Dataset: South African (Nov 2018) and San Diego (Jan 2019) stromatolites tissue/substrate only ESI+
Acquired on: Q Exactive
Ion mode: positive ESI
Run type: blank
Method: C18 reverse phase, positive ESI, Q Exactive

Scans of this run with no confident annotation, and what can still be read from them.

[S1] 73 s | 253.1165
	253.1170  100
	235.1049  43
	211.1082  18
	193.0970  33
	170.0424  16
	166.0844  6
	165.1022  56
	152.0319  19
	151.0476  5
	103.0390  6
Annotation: Neutral losses: H2O to 235.1049. Low-mass fragments fit 165.1022 C9H13N2O+, 103.0390 C4H7O3+. Tentative formulas, best first: C10H18N2NaO4+ (score 0.17, explains 81%).

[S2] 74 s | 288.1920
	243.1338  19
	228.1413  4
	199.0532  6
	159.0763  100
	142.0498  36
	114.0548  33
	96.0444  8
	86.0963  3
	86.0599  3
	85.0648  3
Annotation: Best ion formula, uncertain: C13H26N3O4+. Confidence 0.63.
Peak assignments: 96.0444 C5H6NO+; 114.0548 C5H8NO2+; 142.0498 C6H8NO3+; 159.0763 C6H11N2O3+; 243.1338 C11H19N2O4+

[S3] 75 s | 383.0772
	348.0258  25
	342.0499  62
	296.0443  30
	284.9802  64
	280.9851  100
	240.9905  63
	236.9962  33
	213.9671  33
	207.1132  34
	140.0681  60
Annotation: Reads as iron adduct ion (FeC16H23O7+). Confidence 0.81.

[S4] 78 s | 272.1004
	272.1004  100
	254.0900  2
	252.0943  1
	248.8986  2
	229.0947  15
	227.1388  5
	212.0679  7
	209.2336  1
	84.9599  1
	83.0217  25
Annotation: Ion C12H15N3NaO3+, likely [M+Na]+ of C12H15N3O3; structure open. Confidence 0.83.
Peak assignments: 212.0679 C11H11NNaO2+; 229.0947 C11H14N2NaO2+; 254.0900 C12H13N3NaO2+; 272.1004 C12H15N3NaO3+ (precursor)

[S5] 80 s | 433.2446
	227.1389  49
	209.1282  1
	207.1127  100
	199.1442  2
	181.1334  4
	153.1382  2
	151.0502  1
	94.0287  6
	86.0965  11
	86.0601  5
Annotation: Ion C22H33N4O5+, likely [M+H]+ of C22H32N4O5; structure open. Likely class: Carboxylic acids and derivatives. Confidence 0.73.
Peak assignments: 86.0601 C4H8NO+; 86.0965 C5H12N+; 94.0287 C5H4NO+; 181.1334 C10H17N2O+; 207.1127 C11H15N2O2+; 227.1389 C11H19N2O3+

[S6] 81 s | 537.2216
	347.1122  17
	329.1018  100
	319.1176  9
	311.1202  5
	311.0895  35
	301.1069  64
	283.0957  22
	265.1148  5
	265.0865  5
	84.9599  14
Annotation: Tentative formulas, best first: C27H34N2NaO8+ (score 0.14, explains 83%).

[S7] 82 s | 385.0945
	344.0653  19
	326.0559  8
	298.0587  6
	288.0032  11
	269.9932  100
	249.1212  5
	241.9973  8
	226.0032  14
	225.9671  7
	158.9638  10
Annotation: Reads as iron adduct ion (FeC16H25O7+). Confidence 0.58.

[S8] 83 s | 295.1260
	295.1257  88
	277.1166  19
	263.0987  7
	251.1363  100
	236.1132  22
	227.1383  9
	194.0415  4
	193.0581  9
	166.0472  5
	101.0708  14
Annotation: Ion C12H20N2NaO5+, likely [M+Na]+ of C12H20N2O5; structure open. Likely class: Carboxylic acids and derivatives. Confidence 0.88.
Chance of each structure for C12H20N2O5 [M+Na]+: aplysiapalythine B, CCN=C1CC(O)(CO)CC(NCC(=O)O)=C1OC 0.46; COC1=C(N)CC(O)(CO)CC1=NCCCC(=O)O 0.05; CCC(N=C1CC(O)(CO)CC(N)=C1OC)C(=O)O (in silico) 0.03; none of these 0.46
Peak assignments: 101.0708 C4H9N2O+; 166.0472 C6H9NNaO3+; 193.0581 C7H10N2NaO3+; 194.0415 C7H9NNaO4+; 227.1383 C11H19N2O3+; 251.1363 C11H20N2NaO3+; 277.1166 C12H18N2NaO4+; 295.1257 C12H20N2NaO5+ (precursor)

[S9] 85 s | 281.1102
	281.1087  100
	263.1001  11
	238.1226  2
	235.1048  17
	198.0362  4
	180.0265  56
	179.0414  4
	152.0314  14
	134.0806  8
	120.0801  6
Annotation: Neutral losses: H2O to 263.1001, CH2O2 to 235.1048. Low-mass fragments fit 134.0806 C5H12NO3+, 120.0801 C8H10N+.

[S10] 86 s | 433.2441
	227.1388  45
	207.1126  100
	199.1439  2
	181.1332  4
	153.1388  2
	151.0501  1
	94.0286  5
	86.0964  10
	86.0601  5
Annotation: Ion C22H33N4O5+, likely [M+H]+ of C22H32N4O5; structure open. Likely class: Carboxylic acids and derivatives. Confidence 0.73.
Peak assignments: 86.0601 C4H8NO+; 86.0964 C5H12N+; 94.0286 C5H4NO+; 181.1332 C10H17N2O+; 207.1126 C11H15N2O2+; 227.1388 C11H19N2O3+

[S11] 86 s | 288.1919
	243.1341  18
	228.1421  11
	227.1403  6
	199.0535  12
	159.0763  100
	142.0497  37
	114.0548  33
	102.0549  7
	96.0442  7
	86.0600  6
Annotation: Best ion formula, uncertain: C13H26N3O4+. Confidence 0.63.
Peak assignments: 86.0600 C4H8NO+; 96.0442 C5H6NO+; 102.0549 C4H8NO2+; 114.0548 C5H8NO2+; 142.0497 C6H8NO3+; 159.0763 C6H11N2O3+; 243.1341 C11H19N2O4+

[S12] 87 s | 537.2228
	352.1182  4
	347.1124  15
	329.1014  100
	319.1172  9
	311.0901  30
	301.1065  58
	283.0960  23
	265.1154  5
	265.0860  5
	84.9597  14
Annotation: Tentative formulas, best first: C21H37N4O10S+ (score 0.12, explains 85%).

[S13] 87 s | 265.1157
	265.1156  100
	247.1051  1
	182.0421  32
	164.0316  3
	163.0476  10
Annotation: Ion C11H18N2NaO4+, likely [M+Na]+ of C11H18N2O4; structure open. Likely class: Carboxylic acids and derivatives. Another ion of the same compound would help confirm this. Confidence 0.75.
Peak assignments: 163.0476 C6H8N2NaO2+; 164.0316 C6H7NNaO3+; 182.0421 C6H9NNaO4+; 265.1156 C11H18N2NaO4+ (precursor)

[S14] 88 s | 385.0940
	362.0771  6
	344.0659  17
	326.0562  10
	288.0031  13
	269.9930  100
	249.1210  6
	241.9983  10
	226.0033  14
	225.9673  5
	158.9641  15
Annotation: Reads as iron adduct ion (FeC16H25O7+). Confidence 0.58.

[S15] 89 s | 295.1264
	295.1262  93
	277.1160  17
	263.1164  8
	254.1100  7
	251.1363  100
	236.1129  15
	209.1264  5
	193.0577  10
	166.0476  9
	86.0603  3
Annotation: Ion C12H20N2NaO5+, likely [M+Na]+ of C12H20N2O5; structure open. Likely class: Carboxylic acids and derivatives. Confidence 0.88.
Chance of each structure for C12H20N2O5 [M+Na]+: aplysiapalythine B, CCN=C1CC(O)(CO)CC(NCC(=O)O)=C1OC 0.46; COC1=C(N)CC(O)(CO)CC1=NCCCC(=O)O 0.05; CCC(N=C1CC(O)(CO)CC(N)=C1OC)C(=O)O (in silico) 0.03; none of these 0.46
Peak assignments: 166.0476 C6H9NNaO3+; 193.0577 C7H10N2NaO3+; 209.1264 C9H18N2NaO2+; 251.1363 C11H20N2NaO3+; 277.1160 C12H18N2NaO4+; 295.1262 C12H20N2NaO5+ (precursor)

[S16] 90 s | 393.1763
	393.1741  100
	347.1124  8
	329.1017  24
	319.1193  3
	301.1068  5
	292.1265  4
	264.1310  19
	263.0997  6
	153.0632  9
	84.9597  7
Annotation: Tentative formulas, best first: C18H25N4O6+ (score 0.09, explains 70%).

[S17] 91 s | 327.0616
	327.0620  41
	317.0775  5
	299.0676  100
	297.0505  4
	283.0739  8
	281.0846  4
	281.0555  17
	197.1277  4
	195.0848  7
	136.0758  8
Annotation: Neutral losses: CO to 299.0676, CH2O2 to 281.0555.

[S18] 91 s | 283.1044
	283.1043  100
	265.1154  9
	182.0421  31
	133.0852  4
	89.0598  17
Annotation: Composition C14H16N2NaO3+; not identified further. Another ion of the same compound would help confirm this.

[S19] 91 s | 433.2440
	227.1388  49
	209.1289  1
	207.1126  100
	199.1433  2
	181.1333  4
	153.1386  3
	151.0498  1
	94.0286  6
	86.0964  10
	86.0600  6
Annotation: Ion C22H33N4O5+, likely [M+H]+ of C22H32N4O5; structure open. Likely class: Carboxylic acids and derivatives. Confidence 0.73.
Peak assignments: 86.0600 C4H8NO+; 86.0964 C5H12N+; 94.0286 C5H4NO+; 181.1333 C10H17N2O+; 207.1126 C11H15N2O2+; 227.1388 C11H19N2O3+

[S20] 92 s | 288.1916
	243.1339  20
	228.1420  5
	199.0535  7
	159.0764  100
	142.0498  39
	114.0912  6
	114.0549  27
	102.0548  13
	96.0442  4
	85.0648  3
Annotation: Best ion formula, uncertain: C13H26N3O4+. Confidence 0.63.
Peak assignments: 102.0548 C4H8NO2+; 114.0549 C5H8NO2+; 114.0912 C6H12NO+; 142.0498 C6H8NO3+; 159.0764 C6H11N2O3+; 243.1339 C11H19N2O4+

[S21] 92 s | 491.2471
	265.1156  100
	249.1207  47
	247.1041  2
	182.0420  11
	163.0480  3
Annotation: Best ion formula, uncertain: C22H36N4NaO7+. Confidence 0.57.
Peak assignments: 182.0420 C6H9NNaO4+; 249.1207 C11H18N2NaO3+; 265.1156 C11H18N2NaO4+

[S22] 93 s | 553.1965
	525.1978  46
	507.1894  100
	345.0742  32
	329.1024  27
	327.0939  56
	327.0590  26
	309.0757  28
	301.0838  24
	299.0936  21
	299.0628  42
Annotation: Neutral losses: CH2O2 to 507.1894.

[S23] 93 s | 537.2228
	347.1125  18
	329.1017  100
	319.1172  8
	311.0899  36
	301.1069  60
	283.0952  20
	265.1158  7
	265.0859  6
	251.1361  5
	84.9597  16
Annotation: Tentative formulas, best first: C29H33N2O8+ (score 0.46, explains 90%); C21H37N4O10S+ (score 0.09, explains 90%).

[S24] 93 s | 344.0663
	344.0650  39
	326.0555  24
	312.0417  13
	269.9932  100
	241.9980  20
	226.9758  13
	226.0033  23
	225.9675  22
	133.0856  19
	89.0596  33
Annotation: Neutral losses: H2O to 326.0555. Low-mass fragments fit 133.0856 C6H13O3+, 89.0596 C4H9O2+.

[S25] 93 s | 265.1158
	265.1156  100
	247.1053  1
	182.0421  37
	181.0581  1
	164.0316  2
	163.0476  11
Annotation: Ion C11H18N2NaO4+, likely [M+Na]+ of C11H18N2O4; structure open. Likely class: Carboxylic acids and derivatives. Another ion of the same compound would help confirm this. Confidence 0.75.
Peak assignments: 163.0476 C6H8N2NaO2+; 164.0316 C6H7NNaO3+; 182.0421 C6H9NNaO4+; 265.1156 C11H18N2NaO4+ (precursor)

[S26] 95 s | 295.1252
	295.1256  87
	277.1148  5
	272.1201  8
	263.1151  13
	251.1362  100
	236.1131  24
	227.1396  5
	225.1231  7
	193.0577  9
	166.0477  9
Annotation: Ion C12H20N2NaO5+, likely [M+Na]+ of C12H20N2O5; structure open. Likely class: Carboxylic acids and derivatives. Confidence 0.86.
Chance of each structure for C12H20N2O5 [M+Na]+: aplysiapalythine B, CCN=C1CC(O)(CO)CC(NCC(=O)O)=C1OC 0.46; COC1=C(N)CC(O)(CO)CC1=NCCCC(=O)O 0.05; CCC(N=C1CC(O)(CO)CC(N)=C1OC)C(=O)O (in silico) 0.03; none of these 0.46
Peak assignments: 166.0477 C6H9NNaO3+; 193.0577 C7H10N2NaO3+; 225.1231 C11H17N2O3+; 227.1396 C11H19N2O3+; 251.1362 C11H20N2NaO3+; 277.1148 C12H18N2NaO4+; 295.1256 C12H20N2NaO5+ (precursor)

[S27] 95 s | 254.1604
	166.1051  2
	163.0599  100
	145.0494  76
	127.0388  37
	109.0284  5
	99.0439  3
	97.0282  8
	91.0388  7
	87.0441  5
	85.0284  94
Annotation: Ion C10H24NO6+, likely [M+NH4]+ of C10H20O6; structure open. Some main peaks are unassigned, so the spectrum may be mixed.

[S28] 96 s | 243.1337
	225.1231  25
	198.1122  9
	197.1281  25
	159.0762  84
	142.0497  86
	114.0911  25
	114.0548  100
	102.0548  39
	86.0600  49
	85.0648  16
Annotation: Ion C11H19N2O4+, likely [M+H]+ of C11H18N2O4; structure open. Likely class: Carboxylic acids and derivatives. Confidence 0.80.
Peak assignments: 85.0648 C5H9O+; 86.0600 C4H8NO+; 102.0548 C4H8NO2+; 114.0548 C5H8NO2+; 114.0911 C6H12NO+; 142.0497 C6H8NO3+; 159.0762 C6H11N2O3+; 197.1281 C10H17N2O2+; 198.1122 C10H16NO3+; 225.1231 C11H17N2O3+

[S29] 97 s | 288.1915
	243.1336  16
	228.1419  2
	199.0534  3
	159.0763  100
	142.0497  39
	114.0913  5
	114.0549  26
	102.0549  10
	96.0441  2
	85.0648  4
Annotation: Best ion formula, uncertain: C13H26N3O4+. Confidence 0.63.
Peak assignments: 102.0549 C4H8NO2+; 114.0549 C5H8NO2+; 114.0913 C6H12NO+; 142.0497 C6H8NO3+; 159.0763 C6H11N2O3+; 243.1336 C11H19N2O4+

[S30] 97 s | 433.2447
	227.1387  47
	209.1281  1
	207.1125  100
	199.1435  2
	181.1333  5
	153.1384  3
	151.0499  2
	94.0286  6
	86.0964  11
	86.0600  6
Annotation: Ion C22H33N4O5+, likely [M+H]+ of C22H32N4O5; structure open. Likely class: Carboxylic acids and derivatives. Confidence 0.73.
Peak assignments: 86.0600 C4H8NO+; 86.0964 C5H12N+; 94.0286 C5H4NO+; 181.1333 C10H17N2O+; 207.1125 C11H15N2O2+; 227.1387 C11H19N2O3+
